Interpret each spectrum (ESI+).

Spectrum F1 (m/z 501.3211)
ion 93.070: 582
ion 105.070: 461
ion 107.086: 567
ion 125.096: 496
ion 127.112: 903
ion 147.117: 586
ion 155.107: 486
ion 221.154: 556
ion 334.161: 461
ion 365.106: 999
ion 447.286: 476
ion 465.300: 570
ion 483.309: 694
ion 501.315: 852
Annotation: Tentative composition C30H45O6+. Retention time: 318 s.
Peak formulas, by exact mass: m/z 93.070 C7H9+ | m/z 105.070 C8H9+ | m/z 107.086 C8H11+ | m/z 125.096 C8H13O+ | m/z 127.112 C8H15O+ | m/z 147.117 C11H15+ | m/z 155.107 C9H15O2+ | m/z 221.154 C14H21O2+ | m/z 465.300 C30H41O4+ (loss of 2 H2O) | m/z 483.309 C30H43O5+ (loss of H2O)

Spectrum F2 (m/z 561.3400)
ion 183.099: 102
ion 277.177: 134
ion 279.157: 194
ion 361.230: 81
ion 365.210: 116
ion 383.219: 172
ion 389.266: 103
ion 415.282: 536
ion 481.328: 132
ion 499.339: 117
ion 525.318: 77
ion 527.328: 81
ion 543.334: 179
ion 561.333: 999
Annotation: Mass differences fit 2 H2O to 525.318, C6H10O4 to 415.282. Formula: undetermined. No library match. Retention time: 455 s.

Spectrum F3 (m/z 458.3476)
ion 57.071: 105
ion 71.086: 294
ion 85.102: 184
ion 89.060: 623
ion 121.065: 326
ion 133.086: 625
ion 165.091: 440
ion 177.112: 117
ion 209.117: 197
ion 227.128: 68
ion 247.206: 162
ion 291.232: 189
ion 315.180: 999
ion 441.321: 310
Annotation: [M+NH4]+ of C25H44O6; a weak lead is CCCCCCCCCc1ccc(OCCOCCOCCOCCOCCO)cc1 or something close to it. Likely class: Benzene and substituted derivatives. Retention time: 440 s.
Peak formulas, by exact mass: m/z 57.071 C4H9+ | m/z 71.086 C5H11+ | m/z 85.102 C6H13+ | m/z 121.065 C8H9O+ | m/z 165.091 C10H13O2+ | m/z 209.117 C12H17O3+ | m/z 227.128 C12H19O4+ | m/z 247.206 C17H27O+ | m/z 315.180 C16H27O6+ | m/z 441.321 C25H45O6+ (loss of NH3)
Ranked candidates for C25H44O6 [M+NH4]+: CCCCCCC(C)(C)c1ccc(OCCOCCOCCOCCOCCO)cc1, p=0.28 | CCCCCCCCCc1ccc(OCCOCCOCCOCCOCCO)cc1, p=0.14 | none of these, p=0.58

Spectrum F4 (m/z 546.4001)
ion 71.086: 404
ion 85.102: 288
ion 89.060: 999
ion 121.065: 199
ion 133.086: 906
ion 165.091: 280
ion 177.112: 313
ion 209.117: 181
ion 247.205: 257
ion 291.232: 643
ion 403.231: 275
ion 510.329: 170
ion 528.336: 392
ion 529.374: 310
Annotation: [M+NH4]+ of C29H52O8; a weak lead is CCCCCCCCCc1ccc(OCCOCCOCCOCCOCCOCCOCCO)cc1 or something close to it. Likely class: Benzene and substituted derivatives. Retention time: 440 s.
Peak formulas, by exact mass: m/z 71.086 C5H11+ | m/z 85.102 C6H13+ | m/z 121.065 C8H9O+ | m/z 165.091 C10H13O2+ | m/z 209.117 C12H17O3+ | m/z 247.205 C17H27O+ | m/z 291.232 C19H31O2+ | m/z 403.231 C20H35O8+ | m/z 529.374 C29H53O8+ (loss of NH3)
Ranked candidates for C29H52O8 [M+NH4]+: CCCCCCCCCc1ccc(OCCOCCOCCOCCOCCOCCOCCO)cc1, p=0.21 | CCCCCCC(C)(C)c1ccc(OCCOCCOCCOCCOCCOCCOCCO)cc1, p=0.18 | none of these, p=0.61

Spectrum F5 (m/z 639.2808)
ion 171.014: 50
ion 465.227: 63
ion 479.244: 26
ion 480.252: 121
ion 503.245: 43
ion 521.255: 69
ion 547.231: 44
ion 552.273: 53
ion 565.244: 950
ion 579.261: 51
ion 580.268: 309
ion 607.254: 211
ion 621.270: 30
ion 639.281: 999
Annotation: Tentative composition C36H39N4O7+. Retention time: 466 s.
Peak formulas, by exact mass: m/z 565.244 C33H33N4O5+ (loss of C3H6O2) | m/z 579.261 C34H35N4O5+ (loss of C2H4O2) | m/z 607.254 C35H35N4O6+ (loss of CH4O) | m/z 639.281 C36H39N4O7+ precursor

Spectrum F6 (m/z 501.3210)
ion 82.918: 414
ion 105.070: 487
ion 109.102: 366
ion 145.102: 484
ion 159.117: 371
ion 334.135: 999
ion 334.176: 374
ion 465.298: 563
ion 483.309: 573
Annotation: Tentative composition C30H45O6+. Retention time: 291 s.
Peak formulas, by exact mass: m/z 105.070 C8H9+ | m/z 109.102 C8H13+ | m/z 145.102 C11H13+ | m/z 159.117 C12H15+ | m/z 334.176 C19H26O5+• | m/z 483.309 C30H43O5+ (loss of H2O)
Ranked candidates for C30H44O6 [M+H]+: CC1CC2OC3(OC2C(C)(C)O)C1C1(C)CC(O)C24CC25CCC(=O)C(C)(C)C5CC=C4C1(C)C3O, p=0.11 | none of these, p=0.89

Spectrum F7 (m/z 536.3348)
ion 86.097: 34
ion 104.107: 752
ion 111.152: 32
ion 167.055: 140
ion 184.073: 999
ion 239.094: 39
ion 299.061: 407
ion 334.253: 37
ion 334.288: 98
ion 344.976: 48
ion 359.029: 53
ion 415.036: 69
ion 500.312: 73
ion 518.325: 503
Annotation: Tentatively the lipid LPC 18:2;O (C26H50NO8P, [M+H]+). Retention time: 411 s.
Peak formulas, by exact mass: m/z 104.107 C5H14NO+ | m/z 184.073 C5H15NO4P+ | m/z 500.312 C26H47NO6P+ (loss of 2 H2O) | m/z 518.325 C26H49NO7P+ (loss of H2O)

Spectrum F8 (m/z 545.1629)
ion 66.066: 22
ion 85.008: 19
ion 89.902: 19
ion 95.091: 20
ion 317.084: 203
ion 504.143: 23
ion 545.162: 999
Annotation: Tentative composition C25H30NaO12+. Retention time: 322 s.
Peak formulas, by exact mass: m/z 317.084 C11H18NaO9+ | m/z 545.162 C25H30NaO12+ precursor
Ranked candidates for C25H30O12 [M+Na]+: Lysidiside l, Oc1ccc(C=Cc2cc(O)cc(OC3OC(COC4OCC(O)C(O)C4O)C(O)C(O)C3O)c2)cc1, p=0.13 | Lysidiside m, OCC1OC(OC2C(Oc3cc(O)cc(C=Cc4ccc(O)cc4)c3)OCC(O)C2O)C(O)C(O)C1O, p=0.04 | none of these, p=0.83

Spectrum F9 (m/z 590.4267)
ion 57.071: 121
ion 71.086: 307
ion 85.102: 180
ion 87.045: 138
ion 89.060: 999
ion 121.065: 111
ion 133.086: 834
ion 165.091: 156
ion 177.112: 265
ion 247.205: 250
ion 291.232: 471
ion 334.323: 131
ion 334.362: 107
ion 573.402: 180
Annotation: [M+NH4]+ of C31H56O9; a weak lead is CCCCCCCCCc1ccc(OCCOCCOCCOCCOCCOCCOCCOCCO)cc1 or something close to it. Retention time: 419 s.
Peak formulas, by exact mass: m/z 57.071 C4H9+ | m/z 71.086 C5H11+ | m/z 85.102 C6H13+ | m/z 87.045 C4H7O2+ | m/z 121.065 C8H9O+ | m/z 165.091 C10H13O2+ | m/z 247.205 C17H27O+ | m/z 291.232 C19H31O2+ | m/z 573.402 C31H57O9+ (loss of NH3)
Ranked candidates for C31H56O9 [M+NH4]+: CCCCCCCCCc1ccc(OCCOCCOCCOCCOCCOCCOCCOCCO)cc1, p=0.42 | CCCCCCC(C)(C)c1ccc(OCCOCCOCCOCCOCCOCCOCCOCCO)cc1, p=0.07 | CCC(C)CCC(CC)c1ccc(OCCOCCOCCOCCOCCOCCOCCOCCO)cc1, p=0.03 | none of these, p=0.48

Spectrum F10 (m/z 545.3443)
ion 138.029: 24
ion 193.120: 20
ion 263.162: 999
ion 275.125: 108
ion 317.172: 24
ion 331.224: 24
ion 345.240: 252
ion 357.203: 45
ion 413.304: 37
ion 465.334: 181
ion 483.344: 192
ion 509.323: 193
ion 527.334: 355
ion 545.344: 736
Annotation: Tentative composition C30H50NaO7+. Retention time: 458 s.
Peak formulas, by exact mass: m/z 263.162 C14H24NaO3+ | m/z 275.125 C14H20NaO4+ | m/z 345.240 C20H34NaO3+ | m/z 357.203 C20H30NaO4+ | m/z 465.334 C29H46NaO3+ (loss of CH4O4) | m/z 483.344 C29H48NaO4+ (loss of CH2O3) | m/z 527.334 C30H48NaO6+ (loss of H2O) | m/z 545.344 C30H50NaO7+ precursor

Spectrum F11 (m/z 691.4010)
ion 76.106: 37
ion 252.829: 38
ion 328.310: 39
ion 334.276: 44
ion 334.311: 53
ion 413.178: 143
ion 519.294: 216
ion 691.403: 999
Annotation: Tentative composition C36H60NaO11+. This scan alone may not settle the call. Retention time: 445 s.
Peak formulas, by exact mass: m/z 413.178 C18H30NaO9+ | m/z 691.403 C36H60NaO11+ precursor

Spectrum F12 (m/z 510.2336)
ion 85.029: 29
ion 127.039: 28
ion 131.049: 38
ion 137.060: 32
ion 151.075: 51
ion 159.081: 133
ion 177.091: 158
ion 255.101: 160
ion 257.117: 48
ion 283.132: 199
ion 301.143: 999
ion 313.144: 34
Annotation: [M+NH4]+ of C25H32O10; a weak lead is COc1cc(C2Oc3c(OC)cc(CCCO)cc3C2COC2OC(CO)C(O)C2O)ccc1O or something close to it. Likely class: 2-arylbenzofuran flavonoids. Retention time: 287 s.
Peak formulas, by exact mass: m/z 151.075 C9H11O2+ | m/z 159.081 C11H11O+ | m/z 177.091 C11H13O2+ | m/z 255.101 C16H15O3+ | m/z 257.117 C16H17O3+ | m/z 283.132 C18H19O3+ | m/z 301.143 C18H21O4+

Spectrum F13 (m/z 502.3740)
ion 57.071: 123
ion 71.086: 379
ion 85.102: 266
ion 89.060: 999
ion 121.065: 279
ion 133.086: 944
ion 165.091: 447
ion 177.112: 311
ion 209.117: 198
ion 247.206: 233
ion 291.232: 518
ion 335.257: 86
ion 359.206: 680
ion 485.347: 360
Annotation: [M+NH4]+ of C27H48O7; a weak lead is CCCCCCCCCc1ccc(OCCOCCOCCOCCOCCOCCO)cc1 or something close to it. Likely class: Benzene and substituted derivatives. Retention time: 442 s.
Peak formulas, by exact mass: m/z 57.071 C4H9+ | m/z 71.086 C5H11+ | m/z 85.102 C6H13+ | m/z 121.065 C8H9O+ | m/z 165.091 C10H13O2+ | m/z 209.117 C12H17O3+ | m/z 247.206 C17H27O+ | m/z 359.206 C18H31O7+ | m/z 485.347 C27H49O7+ (loss of NH3)
Ranked candidates for C27H48O7 [M+NH4]+: CCCCCCC(C)(C)c1ccc(OCCOCCOCCOCCOCCOCCO)cc1, p=0.21 | CCCCCCCCCc1ccc(OCCOCCOCCOCCOCCOCCO)cc1, p=0.14 | none of these, p=0.65

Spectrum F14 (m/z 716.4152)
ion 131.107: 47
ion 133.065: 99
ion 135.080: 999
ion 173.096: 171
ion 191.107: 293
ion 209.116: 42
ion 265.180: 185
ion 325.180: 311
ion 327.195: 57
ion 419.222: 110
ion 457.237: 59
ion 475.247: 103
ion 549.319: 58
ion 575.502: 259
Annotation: [M+NH4]+ of C43H54O8; a weak lead is CCCCOCC(O)COc1ccc(C(C)(C)c2ccc(OCC(O)COc3ccc(C(C)(C)c4ccc(OCC5CO5)cc4)cc3)cc2)cc1 or something close to it. Likely class: Benzene and substituted derivatives. Retention time: 467 s.
Peak formulas, by exact mass: m/z 131.107 C7H15O2+ | m/z 133.065 C9H9O+ | m/z 135.080 C9H11O+ | m/z 173.096 C12H13O+ | m/z 191.107 C12H15O2+ | m/z 209.116 C12H17O3+ | m/z 265.180 C16H25O3+ | m/z 325.180 C21H25O3+ | m/z 327.195 C21H27O3+ | m/z 419.222 C27H31O4+ | m/z 457.237 C30H33O4+ | m/z 475.247 C30H35O5+ | m/z 549.319 C34H45O6+
Ranked candidates for C43H54O8 [M+NH4]+: CCCCOCC(O)COc1ccc(C(C)(C)c2ccc(OCC(O)COc3ccc(C(C)(C)c4ccc(OCC5CO5)cc4)cc3)cc2)cc1, p=0.37 | CC(C)COCC(O)COc1ccc(C(C)(C)c2ccc(OCC(O)COc3ccc(C(C)(C)c4ccc(OCC5CO5)cc4)cc3)cc2)cc1, p=0.15 | none of these, p=0.48

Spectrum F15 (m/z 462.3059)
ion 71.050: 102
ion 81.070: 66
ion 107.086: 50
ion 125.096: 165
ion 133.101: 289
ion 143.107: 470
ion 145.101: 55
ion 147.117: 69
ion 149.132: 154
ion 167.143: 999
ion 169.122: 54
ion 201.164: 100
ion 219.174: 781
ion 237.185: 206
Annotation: Ion C23H44NO8+, likely [M+NH4]+ of C23H40O8; structure open. Retention time: 310 s.
Peak formulas, by exact mass: m/z 71.050 C4H7O+ | m/z 81.070 C6H9+ | m/z 107.086 C8H11+ | m/z 125.096 C8H13O+ | m/z 133.101 C10H13+ | m/z 143.107 C8H15O2+ | m/z 145.101 C11H13+ | m/z 147.117 C11H15+ | m/z 149.132 C11H17+ | m/z 167.143 C11H19O+ | m/z 169.122 C10H17O2+ | m/z 201.164 C15H21+ | m/z 219.174 C15H23O+ | m/z 237.185 C15H25O2+

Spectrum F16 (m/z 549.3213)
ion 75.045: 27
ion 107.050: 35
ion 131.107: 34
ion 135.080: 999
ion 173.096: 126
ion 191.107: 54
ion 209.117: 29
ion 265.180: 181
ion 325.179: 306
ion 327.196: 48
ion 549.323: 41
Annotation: Tentative composition C34H45O6+. Retention time: 447 s.
Peak formulas, by exact mass: m/z 135.080 C9H11O+ | m/z 173.096 C12H13O+ | m/z 191.107 C12H15O2+ | m/z 265.180 C16H25O3+ | m/z 325.179 C21H25O3+ | m/z 327.196 C21H27O3+ | m/z 549.323 C34H45O6+ precursor

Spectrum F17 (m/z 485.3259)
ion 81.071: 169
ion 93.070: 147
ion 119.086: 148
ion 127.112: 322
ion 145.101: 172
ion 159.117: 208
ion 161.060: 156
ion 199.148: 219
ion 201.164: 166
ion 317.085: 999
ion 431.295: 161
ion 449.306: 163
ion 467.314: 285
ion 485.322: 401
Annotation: Tentative composition C30H45O5+. Retention time: 333 s.
Peak formulas, by exact mass: m/z 81.071 C6H9+ | m/z 93.070 C7H9+ | m/z 119.086 C9H11+ | m/z 127.112 C8H15O+ | m/z 145.101 C11H13+ | m/z 159.117 C12H15+ | m/z 161.060 C10H9O2+ | m/z 199.148 C15H19+ | m/z 201.164 C15H21+ | m/z 431.295 C30H39O2+ (loss of 3 H2O) | m/z 449.306 C30H41O3+ (loss of 2 H2O) | m/z 467.314 C30H43O4+ (loss of H2O) | m/z 485.322 C30H45O5+ precursor
Ranked candidates for C30H44O5 [M+H]+: CC(CCC(=O)Oc1ccc(O)cc1)C1CCC2C3C(O)CC4CC(O)CCC4(C)C3CCC12C, p=0.06 | CC(CCC(=O)Oc1ccccc1)C1CCC2C3C(O)CC4CC(O)CCC4(C)C3CC(O)C12C, p=0.05 | CC(CCC(=O)Oc1ccccc1O)C1CCC2C3C(O)CC4CC(O)CCC4(C)C3CCC12C, p=0.04 | CC(CCC(=O)Oc1ccc(O)cc1)C1CCC2C3CCC4CC(O)CCC4(C)C3CC(O)C12C, p=0.04 | none of these, p=0.81

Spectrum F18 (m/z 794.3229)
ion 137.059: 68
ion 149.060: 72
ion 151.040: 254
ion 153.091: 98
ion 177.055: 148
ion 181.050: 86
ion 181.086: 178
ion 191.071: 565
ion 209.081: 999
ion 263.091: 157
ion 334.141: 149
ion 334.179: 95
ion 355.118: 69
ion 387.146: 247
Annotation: [M+NH4]+ of C38H48O17; a weak lead is COc1cc(C(O)C(CO)Oc2c(OC)cc(C3OC(c4cc(OC)c(O)c(OC)c4)C4COCC34)cc2OC)ccc1OC1OC(CO)C(O)C(O)C1O or something close to it. Likely class: Lignan glycosides. Retention time: 302 s.
Peak formulas, by exact mass: m/z 137.059 C8H9O2+ | m/z 149.060 C9H9O2+ | m/z 151.040 C8H7O3+ | m/z 153.091 C9H13O2+ | m/z 177.055 C10H9O3+ | m/z 181.050 C9H9O4+ | m/z 181.086 C10H13O3+ | m/z 191.071 C11H11O3+ | m/z 209.081 C11H13O4+ | m/z 263.091 C14H15O5+ | m/z 334.141 C18H22O6+• | m/z 355.118 C20H19O6+ | m/z 387.146 C21H23O7+

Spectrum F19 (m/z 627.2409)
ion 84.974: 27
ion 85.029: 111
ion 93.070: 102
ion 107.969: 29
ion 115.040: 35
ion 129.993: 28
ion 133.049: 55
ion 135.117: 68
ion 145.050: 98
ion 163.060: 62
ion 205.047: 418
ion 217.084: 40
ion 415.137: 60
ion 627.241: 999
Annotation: Tentative composition C31H40NaO12+. Retention time: 291 s.
Peak formulas, by exact mass: m/z 85.029 C4H5O2+ | m/z 93.070 C7H9+ | m/z 115.040 C5H7O3+ | m/z 133.049 C5H9O4+ | m/z 135.117 C10H15+ | m/z 145.050 C6H9O4+ | m/z 163.060 C6H11O5+ | m/z 205.047 C9H10NaO4+ | m/z 217.084 C11H14NaO3+ | m/z 627.241 C31H40NaO12+ precursor

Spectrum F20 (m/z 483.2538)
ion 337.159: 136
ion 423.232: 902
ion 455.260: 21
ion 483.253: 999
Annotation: Mass differences fit C2H4O2 to 423.232. Candidate ion formulas, none certain: C32H35O4+, score 0.63; C20H39N2O11+, score 0.16. The first would be C32H34O4 as [M+H]+. If C32H35O4+: fragments: 423.232 C30H31O2+, 337.159 C25H21O+. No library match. Retention time: 459 s.

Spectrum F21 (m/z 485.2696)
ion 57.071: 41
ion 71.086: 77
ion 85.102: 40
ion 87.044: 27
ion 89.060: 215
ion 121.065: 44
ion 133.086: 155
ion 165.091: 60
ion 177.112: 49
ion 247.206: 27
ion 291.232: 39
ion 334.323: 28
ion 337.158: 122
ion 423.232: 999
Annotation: Small ions: 89.060 C4H9O2+, 71.086 C5H11+. Commonly read as 89.060 (polyethylene glycol unit), though other structures fit. Formula: undetermined. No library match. Retention time: 440 s.

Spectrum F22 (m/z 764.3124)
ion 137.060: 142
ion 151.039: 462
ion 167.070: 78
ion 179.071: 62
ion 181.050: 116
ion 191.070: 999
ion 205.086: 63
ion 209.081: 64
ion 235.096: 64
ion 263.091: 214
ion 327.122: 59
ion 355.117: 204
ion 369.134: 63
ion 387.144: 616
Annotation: [M+NH4]+ of C37H46O16; a weak lead is COc1cc(C2OC(c3cc(OC)c(OC(CO)C(O)c4ccc(OC5OC(CO)C(O)C(O)C5O)c(OC)c4)c(OC)c3)C3COCC23)ccc1O or something close to it. Likely class: Lignan glycosides. Retention time: 301 s.
Peak formulas, by exact mass: m/z 137.060 C8H9O2+ | m/z 151.039 C8H7O3+ | m/z 167.070 C9H11O3+ | m/z 179.071 C10H11O3+ | m/z 181.050 C9H9O4+ | m/z 191.070 C11H11O3+ | m/z 205.086 C12H13O3+ | m/z 209.081 C11H13O4+ | m/z 235.096 C13H15O4+ | m/z 263.091 C14H15O5+ | m/z 327.122 C19H19O5+ | m/z 355.117 C20H19O6+ | m/z 369.134 C21H21O6+ | m/z 387.144 C21H23O7+

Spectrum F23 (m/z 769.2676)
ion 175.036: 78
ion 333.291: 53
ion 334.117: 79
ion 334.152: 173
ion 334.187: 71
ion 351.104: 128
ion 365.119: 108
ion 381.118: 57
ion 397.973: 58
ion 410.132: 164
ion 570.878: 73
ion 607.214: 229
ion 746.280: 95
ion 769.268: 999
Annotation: Tentative composition C37H46NaO16+. Retention time: 300 s.
Peak formulas, by exact mass: m/z 175.036 C8H8NaO3+ | m/z 334.117 C19H19NaO4+• | m/z 351.104 C15H20NaO8+ | m/z 365.119 C25H17O3+ | m/z 397.973 C12H7NaO14+• | m/z 607.214 C31H36NaO11+ | m/z 746.280 C37H46O16+• | m/z 769.268 C37H46NaO16+ precursor

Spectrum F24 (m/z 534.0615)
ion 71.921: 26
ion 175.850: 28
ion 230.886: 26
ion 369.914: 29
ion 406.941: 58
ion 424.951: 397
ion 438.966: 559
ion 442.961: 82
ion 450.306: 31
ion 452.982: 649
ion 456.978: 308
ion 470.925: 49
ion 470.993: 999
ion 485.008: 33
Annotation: Reads as inorganic or metal-containing ion. Retention time: 446 s.

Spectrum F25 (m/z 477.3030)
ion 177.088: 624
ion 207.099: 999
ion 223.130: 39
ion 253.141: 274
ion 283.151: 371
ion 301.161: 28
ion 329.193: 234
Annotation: Formula: undetermined. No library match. Retention time: 467 s.

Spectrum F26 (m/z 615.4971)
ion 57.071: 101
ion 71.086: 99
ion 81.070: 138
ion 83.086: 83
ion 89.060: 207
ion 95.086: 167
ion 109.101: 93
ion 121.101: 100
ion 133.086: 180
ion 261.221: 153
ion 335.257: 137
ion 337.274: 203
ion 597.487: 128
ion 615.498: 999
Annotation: Ion C39H67O5+, likely [M+H]+ of C39H66O5; structure open. Likely class: Glycerolipids. This scan alone may not settle the call. Retention time: 464 s.
Peak formulas, by exact mass: m/z 57.071 C4H9+ | m/z 71.086 C5H11+ | m/z 81.070 C6H9+ | m/z 83.086 C6H11+ | m/z 95.086 C7H11+ | m/z 109.101 C8H13+ | m/z 121.101 C9H13+ | m/z 261.221 C18H29O+ | m/z 335.257 C21H35O3+ | m/z 337.274 C21H37O3+ | m/z 597.487 C39H65O4+ (loss of H2O) | m/z 615.498 C39H67O5+ precursor

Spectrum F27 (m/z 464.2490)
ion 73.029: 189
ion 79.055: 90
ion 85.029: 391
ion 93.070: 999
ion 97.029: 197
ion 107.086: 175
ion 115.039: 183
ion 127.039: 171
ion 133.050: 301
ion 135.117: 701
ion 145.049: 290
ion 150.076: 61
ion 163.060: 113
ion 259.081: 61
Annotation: [M+NH4]+ of C21H34O10; a weak lead is CC1(C)C2C=C(COC3OC(COC4OCC(O)(CO)C4O)C(O)C(O)C3O)CC1C2 or something close to it. Likely class: Prenol lipids. Retention time: 310 s.
Peak formulas, by exact mass: m/z 73.029 C3H5O2+ | m/z 79.055 C6H7+ | m/z 85.029 C4H5O2+ | m/z 93.070 C7H9+ | m/z 97.029 C5H5O2+ | m/z 107.086 C8H11+ | m/z 115.039 C5H7O3+ | m/z 127.039 C6H7O3+ | m/z 133.050 C5H9O4+ | m/z 135.117 C10H15+ | m/z 145.049 C6H9O4+ | m/z 150.076 C5H12NO4+ | m/z 163.060 C6H11O5+ | m/z 259.081 C11H15O7+
Ranked candidates for C21H34O10 [M+NH4]+: CC1(C)C2CC=C(COC3OC(COC4OCC(O)(CO)C4O)C(O)C(O)C3O)C1C2, p=0.07 | CC1(C)C2CC=C(COC3OC(COC4OC(CO)C(O)C4O)C(O)C(O)C3O)C1C2, p=0.06 | CC1(C)C2C=C(COC3OC(COC4OCC(O)(CO)C4O)C(O)C(O)C3O)CC1C2, p=0.06 | CC1(C)C2CC=C(COC3OC(COC4OCC(O)C(O)C4O)C(O)C(O)C3O)C1C2, p=0.05 | none of these, p=0.76

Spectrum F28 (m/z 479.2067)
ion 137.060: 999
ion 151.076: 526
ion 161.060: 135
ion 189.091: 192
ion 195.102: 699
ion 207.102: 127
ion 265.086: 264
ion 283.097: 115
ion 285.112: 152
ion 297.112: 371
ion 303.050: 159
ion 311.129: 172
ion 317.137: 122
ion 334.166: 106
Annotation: Tentative composition C28H31O7+. Retention time: 295 s.
Peak formulas, by exact mass: m/z 137.060 C8H9O2+ | m/z 151.076 C9H11O2+ | m/z 161.060 C10H9O2+ | m/z 189.091 C12H13O2+ | m/z 195.102 C11H15O3+ | m/z 207.102 C12H15O3+ | m/z 265.086 C17H13O3+ | m/z 283.097 C17H15O4+ | m/z 285.112 C17H17O4+ | m/z 297.112 C18H17O4+ | m/z 303.050 C15H11O7+ | m/z 311.129 C19H19O4+ | m/z 317.137 C18H21O5+

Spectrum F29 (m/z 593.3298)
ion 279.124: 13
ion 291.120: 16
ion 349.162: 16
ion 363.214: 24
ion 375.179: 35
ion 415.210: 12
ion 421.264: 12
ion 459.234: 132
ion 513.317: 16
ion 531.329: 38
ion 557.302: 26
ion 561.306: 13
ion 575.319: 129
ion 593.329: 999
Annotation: Tentative composition C30H50NaO10+. Retention time: 312 s.
Peak formulas, by exact mass: m/z 279.124 C15H19O5+ | m/z 291.120 C14H20NaO5+ | m/z 349.162 C17H26NaO6+ | m/z 363.214 C19H32NaO5+ | m/z 375.179 C19H28NaO6+ | m/z 415.210 C22H32NaO6+ | m/z 459.234 C24H36NaO7+ | m/z 513.317 C29H46NaO6+ (loss of CH4O4) | m/z 531.329 C29H48NaO7+ (loss of CH2O3) | m/z 561.306 C29H46NaO9+ (loss of CH4O) | m/z 575.319 C30H48NaO9+ (loss of H2O) | m/z 593.329 C30H50NaO10+ precursor

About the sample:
Sample origin: Rhus copallinum
MS platform: Orbitrap Fusion
Setting: botanical garden, adult live plants
Material: stem
Study: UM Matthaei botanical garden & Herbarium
